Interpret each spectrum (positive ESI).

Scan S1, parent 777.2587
67.0547 6 C5H7+
79.0544 25 C6H7+
81.0337 36 C5H5O+
81.0701 12 C6H9+
83.0492 22 C5H7O+
91.0543 8 C7H7+
93.0700 12 C7H9+
95.0492 12 C6H7O+
95.0857 6 C7H11+
97.0649 11 C6H9O+
99.0437 5 C5H7O2+
105.0699 10 C8H9+
107.0493 11 C7H7O+
109.0651 5 C7H9O+
117.0700 8 C9H9+
119.0855 7 C9H11+
123.0809 8 C8H11O+
125.0599 8 C7H9O2+
131.0861 11 C10H11+
133.1017 5 C10H13+
135.0802 6 C9H11O+
140.0472 6
141.0908 5 C8H13O2+
145.1009 5 C11H13+
151.0753 5 C9H11O2+
157.1019 5 C12H13+
167.0706 28 C9H11O3+
169.1016 6 C13H13+
181.0498 100 C9H9O4+
221.0829 5
233.0811 28 C13H13O4+
263.0920 8 C14H15O5+
399.1398 8
417.1543 28 C22H25O8+
515.2063 5 C31H31O7+
743.3807 5
Result: Likely formula C37H44O18 ([M+H]+, ion C37H45O18+). A better scan would help confirm this. Retention 3.2 min.

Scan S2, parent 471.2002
59.0497 6 C3H7O+
81.0702 4
83.0494 3
93.0699 3
95.0857 4 C7H11+
97.1017 3
105.0701 5 C8H9+
107.0493 11 C7H7O+
107.0855 3
109.0647 3
121.0655 3
121.1012 5 C9H13+
125.0961 6 C8H13O+
133.0650 13 C9H9O+
137.0599 19 C8H9O2+
147.0441 5 C9H7O2+
147.0807 4 C10H11O+
149.0965 3
157.0649 4
157.1012 3
161.0600 11 C10H9O2+
161.0954 3
162.0678 13 C10H10O2+•
163.0755 6 C10H11O2+
163.1120 3
185.0959 8 C13H13O+
213.0919 3
227.1286 3
229.0867 4 C14H13O3+
235.0764 9 C16H11O2+
249.1266 4
255.1017 7 C16H15O3+
267.1012 5 C17H15O3+
277.1228 6 C19H17O2+
309.1489 100 C20H21O3+
397.1843 14
Result: Tentative composition C26H31O8+. Retention 3.7 min.

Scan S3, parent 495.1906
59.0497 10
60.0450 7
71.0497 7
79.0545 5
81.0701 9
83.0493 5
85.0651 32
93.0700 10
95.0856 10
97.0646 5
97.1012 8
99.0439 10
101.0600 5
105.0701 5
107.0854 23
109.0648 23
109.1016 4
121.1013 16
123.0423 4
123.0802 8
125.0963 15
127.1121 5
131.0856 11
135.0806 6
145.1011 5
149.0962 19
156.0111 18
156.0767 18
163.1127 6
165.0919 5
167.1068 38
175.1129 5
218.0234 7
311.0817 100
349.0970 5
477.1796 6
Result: Formula candidates: C30H27N2O5+ 0.56; C22H31N4O7S+ 0.35. The first would be C30H26N2O5 as [M+H]+. Assuming C30H27N2O5+: assigned ions: 477.1796 C30H25N2O4+, 349.0970 C23H13N2O2+, 311.0817 C20H11N2O2+, 167.1068 C10H15O2+, 165.0919 C10H13O2+, 163.1127 C11H15O+, 149.0962 C10H13O+, 145.1011 C11H13+, 135.0806 C9H11O+, 131.0856 C10H11+, 127.1121 C8H15O+, 125.0963 C8H13O+, 123.0802 C8H11O+, 121.1013 C9H13+, 109.1016 C8H13+, 109.0648 C7H9O+, 107.0854 C8H11+, 105.0701 C8H9+, 101.0600 C5H9O2+, 99.0439 C5H7O2+, 97.1012 C7H13+, 97.0646 C6H9O+, 95.0856 C7H11+, 93.0700 C7H9+, 85.0651 C5H9O+, 83.0493 C5H7O+, 81.0701 C6H9+, 79.0545 C6H7+, 71.0497 C4H7O+, 60.0450 C2H6NO+, 59.0497 C3H7O+. Retention 3.7 min.

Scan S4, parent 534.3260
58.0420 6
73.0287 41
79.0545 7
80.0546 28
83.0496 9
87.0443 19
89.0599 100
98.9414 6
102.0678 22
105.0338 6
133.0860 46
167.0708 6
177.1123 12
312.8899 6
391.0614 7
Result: Formula candidates: C26H48NO10+ 0.13. By mass alone: 167.0708 C9H11O3+, 133.0860 C6H13O3+, 89.0599 C4H9O2+, 87.0443 C4H7O2+, 83.0496 C5H7O+, 79.0545 C6H7+, 73.0287 C3H5O2+. Retention 3.7 min.

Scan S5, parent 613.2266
79.0545 14 C6H7+
81.0337 20 C5H5O+
81.0702 8 C6H9+
83.0494 16 C5H7O+
89.0598 9 C4H9O2+
91.0542 10 C7H7+
93.0698 9 C7H9+
95.0492 11 C6H7O+
105.0701 7 C8H9+
107.0494 15 C7H7O+
117.0699 7 C9H9+
123.0801 9 C8H11O+
125.0598 7 C7H9O2+
131.0494 10 C9H7O+
131.0861 10 C10H11+
133.0646 6 C9H9O+
135.0805 8 C9H11O+
137.0596 13 C8H9O2+
145.1010 6 C11H13+
151.0391 25 C8H7O3+
153.0547 10 C8H9O3+
159.0809 8 C11H11O+
161.0607 6 C10H9O2+
163.0752 7 C10H11O2+
167.0703 52 C9H11O3+
173.0600 12 C11H9O2+
181.0495 80 C9H9O4+
191.0703 100 C11H11O3+
209.0797 9
233.0817 10 C13H13O4+
235.0969 11 C13H15O4+
263.0926 10
375.0503 32
387.1440 12 C21H23O7+
417.1566 9
437.7026 6
Result: Tentative composition C32H37O12+. Retention 3.7 min.

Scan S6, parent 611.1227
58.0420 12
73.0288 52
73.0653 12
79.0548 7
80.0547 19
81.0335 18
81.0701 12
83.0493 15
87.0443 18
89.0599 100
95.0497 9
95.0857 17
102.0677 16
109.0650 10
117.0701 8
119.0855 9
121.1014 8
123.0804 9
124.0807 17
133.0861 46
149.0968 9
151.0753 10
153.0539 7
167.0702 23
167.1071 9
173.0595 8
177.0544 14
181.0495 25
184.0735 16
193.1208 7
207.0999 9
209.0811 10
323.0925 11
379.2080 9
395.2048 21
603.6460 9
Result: Formula candidates: C19H32O20P+ 0.59; C26H27O17+ 0.41. Assuming C19H32O20P+: fragment formulas: 323.0925 C19H15O5+, 209.0811 C11H13O4+, 181.0495 C9H9O4+, 177.0544 C10H9O3+, 173.0595 C11H9O2+, 167.1071 C10H15O2+, 167.0702 C9H11O3+, 153.0539 C8H9O3+, 151.0753 C9H11O2+, 149.0968 C10H13O+, 133.0861 C6H13O3+, 123.0804 C8H11O+, 121.1014 C9H13+, 119.0855 C9H11+, 117.0701 C9H9+, 109.0650 C7H9O+, 95.0857 C7H11+, 95.0497 C6H7O+, 89.0599 C4H9O2+, 87.0443 C4H7O2+, 83.0493 C5H7O+, 81.0701 C6H9+, 81.0335 C5H5O+, 79.0548 C6H7+, 73.0653 C4H9O+, 73.0288 C3H5O2+. Retention 3.8 min.

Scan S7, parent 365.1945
71.0496 5 C4H7O+
80.0235 11
81.0701 6 C6H9+
85.0651 5 C5H9O+
93.0700 6 C7H9+
95.0493 4 C6H7O+
95.0856 5 C7H11+
99.0442 6 C5H7O2+
99.0807 5 C6H11O+
105.0698 5 C8H9+
107.0855 8 C8H11+
109.0640 7 C7H9O+
109.1013 6 C8H13+
111.0684 4
111.0806 5 C7H11O+
123.0418 24 C5H8NaO2+
123.0807 5 C8H11O+
125.0597 5 C7H9O2+
125.0963 9 C8H13O+
127.1117 9 C8H15O+
131.0858 4 C10H11+
135.0803 6 C9H11O+
141.0549 9 C7H9O3+
143.1068 5 C8H15O2+
149.0964 6 C10H13O+
155.1067 5 C9H15O2+
165.0902 5 C10H13O2+
166.0968 14
196.0971 6
223.0950 10 C10H16NaO4+
249.1468 7 C13H22NaO3+
265.1414 8 C13H22NaO4+
305.1729 7 C16H26NaO4+ (loss of C2H4O2)
347.1835 8 C18H28NaO5+ (loss of H2O)
347.2242 5
365.1932 100 C18H30NaO6+ precursor
Result: Tentative composition C18H30NaO6+. A better scan would help confirm this. Retention 3.9 min.

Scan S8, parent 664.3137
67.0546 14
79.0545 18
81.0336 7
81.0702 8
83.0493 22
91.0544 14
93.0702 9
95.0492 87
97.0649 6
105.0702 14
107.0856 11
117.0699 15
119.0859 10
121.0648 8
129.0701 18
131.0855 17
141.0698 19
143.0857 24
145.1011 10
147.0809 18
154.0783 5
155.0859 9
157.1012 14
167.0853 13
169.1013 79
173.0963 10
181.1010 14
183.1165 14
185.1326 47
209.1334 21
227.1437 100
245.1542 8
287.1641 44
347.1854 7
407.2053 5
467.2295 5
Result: Formula candidates: C37H46NO10+ 0.09. By mass alone: 169.1013 C13H13+, 157.1012 C12H13+, 155.0859 C12H11+, 145.1011 C11H13+, 143.0857 C11H11+, 141.0698 C11H9+, 131.0855 C10H11+, 129.0701 C10H9+, 121.0648 C8H9O+, 119.0859 C9H11+, 117.0699 C9H9+, 107.0856 C8H11+, 105.0702 C8H9+, 97.0649 C6H9O+, 95.0492 C6H7O+, 93.0702 C7H9+, 91.0544 C7H7+, 83.0493 C5H7O+, 81.0702 C6H9+, 81.0336 C5H5O+, 79.0545 C6H7+, 67.0546 C5H7+. Retention 4.3 min.

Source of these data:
Species: Homo sapiens
MS platform: Q Exactive
Treatment: bacteriophage therapy with antibiotics
Clinical group: Staphylococcus aureus device infection
Time: day 26
Method: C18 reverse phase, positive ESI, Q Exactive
Extract: methanol-water (4:1)
Material: saliva swab
Study: Bacteriophage
Tags: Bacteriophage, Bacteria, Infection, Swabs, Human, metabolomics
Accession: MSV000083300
